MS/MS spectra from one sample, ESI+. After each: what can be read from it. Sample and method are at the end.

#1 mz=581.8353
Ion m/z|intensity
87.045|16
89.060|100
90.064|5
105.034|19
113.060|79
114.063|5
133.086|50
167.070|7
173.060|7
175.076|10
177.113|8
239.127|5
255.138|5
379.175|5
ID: Small ions: 89.060 C4H9O2+, 87.045 C4H7O2+. Commonly read as 89.060 (polyethylene glycol unit), though other structures fit. No formula scored well. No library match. RT = 672 s

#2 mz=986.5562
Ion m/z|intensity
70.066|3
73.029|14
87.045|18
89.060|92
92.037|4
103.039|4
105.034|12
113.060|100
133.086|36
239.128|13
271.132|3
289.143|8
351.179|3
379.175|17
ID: Small ions: 89.060 C4H9O2+, 87.045 C4H7O2+, 73.029 C3H5O2+. Commonly read as 89.060 (polyethylene glycol unit), though other structures fit. No formula scored well. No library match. RT = 672 s

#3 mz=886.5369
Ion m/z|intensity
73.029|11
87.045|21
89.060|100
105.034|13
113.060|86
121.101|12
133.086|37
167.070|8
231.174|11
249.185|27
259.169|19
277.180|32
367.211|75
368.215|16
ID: Small ions: 89.060 C4H9O2+, 87.045 C4H7O2+, 73.029 C3H5O2+. Commonly read as 89.060 (polyethylene glycol unit), though other structures fit. No formula scored well. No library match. RT = 672 s

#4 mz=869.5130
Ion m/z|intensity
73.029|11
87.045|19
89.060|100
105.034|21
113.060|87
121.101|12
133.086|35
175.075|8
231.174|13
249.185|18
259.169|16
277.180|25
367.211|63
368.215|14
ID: Small ions: 89.060 C4H9O2+, 87.045 C4H7O2+, 73.029 C3H5O2+. Commonly read as 89.060 (polyethylene glycol unit), though other structures fit. No formula scored well. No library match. RT = 672 s

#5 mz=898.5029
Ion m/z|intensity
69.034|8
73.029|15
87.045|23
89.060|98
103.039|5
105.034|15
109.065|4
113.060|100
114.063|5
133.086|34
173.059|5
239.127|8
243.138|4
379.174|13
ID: Small ions: 89.060 C4H9O2+, 87.045 C4H7O2+, 73.029 C3H5O2+. Commonly read as 89.060 (polyethylene glycol unit), though other structures fit. No formula scored well. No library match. RT = 673 s

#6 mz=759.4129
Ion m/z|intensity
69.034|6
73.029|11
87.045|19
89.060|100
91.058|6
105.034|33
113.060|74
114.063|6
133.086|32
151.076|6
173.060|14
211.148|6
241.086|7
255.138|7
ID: Small ions: 89.060 C4H9O2+, 87.045 C4H7O2+, 73.029 C3H5O2+. Commonly read as 89.060 (polyethylene glycol unit), though other structures fit. Ranked ion formulas (unconfirmed): C38H63O15+, score 0.20. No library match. RT = 674 s

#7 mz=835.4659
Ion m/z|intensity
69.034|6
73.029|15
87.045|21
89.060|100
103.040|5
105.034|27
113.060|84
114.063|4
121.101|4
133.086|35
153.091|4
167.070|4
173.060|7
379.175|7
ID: Small ions: 89.060 C4H9O2+, 87.045 C4H7O2+, 73.029 C3H5O2+. Commonly read as 89.060 (polyethylene glycol unit), though other structures fit. No formula scored well. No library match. RT = 674 s

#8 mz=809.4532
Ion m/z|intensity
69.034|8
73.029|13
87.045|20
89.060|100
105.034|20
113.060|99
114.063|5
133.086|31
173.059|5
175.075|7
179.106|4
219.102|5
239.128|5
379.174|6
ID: Small ions: 89.060 C4H9O2+, 87.045 C4H7O2+, 73.029 C3H5O2+. Commonly read as 89.060 (polyethylene glycol unit), though other structures fit. No formula scored well. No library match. RT = 674 s

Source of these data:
Sample origin: Theonella swinhoei
Acquired on: Q Exactive
Strain: yellow chemotype
Data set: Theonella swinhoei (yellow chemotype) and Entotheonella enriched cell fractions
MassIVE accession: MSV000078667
